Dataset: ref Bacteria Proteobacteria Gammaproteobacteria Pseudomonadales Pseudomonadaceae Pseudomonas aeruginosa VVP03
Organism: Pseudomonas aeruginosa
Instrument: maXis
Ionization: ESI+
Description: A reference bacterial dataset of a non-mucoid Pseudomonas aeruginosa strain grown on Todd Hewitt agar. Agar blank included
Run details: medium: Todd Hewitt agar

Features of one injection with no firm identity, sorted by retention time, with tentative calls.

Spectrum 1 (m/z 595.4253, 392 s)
strong (>30%): 298.217 [C20H28NO+]
medium (5-30%): 296.202 [C20H26NO+] 299.219
weak (<5%): 300.225 320.201
Interpretation: Best ion formula, uncertain: C40H55N2O2+. Class: Quinolines and derivatives.

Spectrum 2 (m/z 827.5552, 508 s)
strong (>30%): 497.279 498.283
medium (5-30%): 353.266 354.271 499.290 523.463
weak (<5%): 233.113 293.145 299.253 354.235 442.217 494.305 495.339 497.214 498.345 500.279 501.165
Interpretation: Best ion formula, uncertain: C44H80N2O10P+.

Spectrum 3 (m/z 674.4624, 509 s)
strong (>30%): 267.122 [C14H19O5+] 323.185 [C18H27O5+] 324.189 415.173 433.186 [C23H29O8+] 527.299
medium (5-30%): 79.056 [C6H7+] 107.052 132.887 135.117 [C10H15+] 149.059 [C9H9O2+] 159.077 165.090 [C10H13O2+] 205.119 219.172 223.156 236.858 249.113 [C14H17O4+] 268.125 275.165 [C17H23O3+] 324.031 341.066 346.189 [C16H28NO7+] 346.277 [C22H36NO2+] 356.217 379.247 [C22H35O5+] 415.226 434.190 471.238 471.332 [C26H47O7+] 472.243 489.249 [C27H37O8+] 490.255 528.308 545.317 640.430
Interpretation: Likely CC(C)(C)c1cc(CCC(=O)OCC(CO)(CO)COC(=O)CCc2cc(C(C)(C)C)c(O)c(C(C)(C)C)c2)cc(C(C)(C)C)c1O (C39H60O8, [M+NH4]+).
Chance of each structure for C39H60O8 [M+NH4]+: CC(C)(C)c1cc(CCC(=O)OCC(CO)(CO)COC(=O)CCc2cc(C(C)(C)C)c(O)c(C(C)(C)C)c2)cc(C(C)(C)C)c1O, p=0.75 | none of these, p=0.25

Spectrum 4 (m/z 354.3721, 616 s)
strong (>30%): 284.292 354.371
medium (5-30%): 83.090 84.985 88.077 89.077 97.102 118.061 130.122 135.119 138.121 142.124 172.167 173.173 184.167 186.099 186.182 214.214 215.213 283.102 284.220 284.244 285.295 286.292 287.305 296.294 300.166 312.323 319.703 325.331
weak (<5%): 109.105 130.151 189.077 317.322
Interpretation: Best ion formula, uncertain: C23H48NO+.
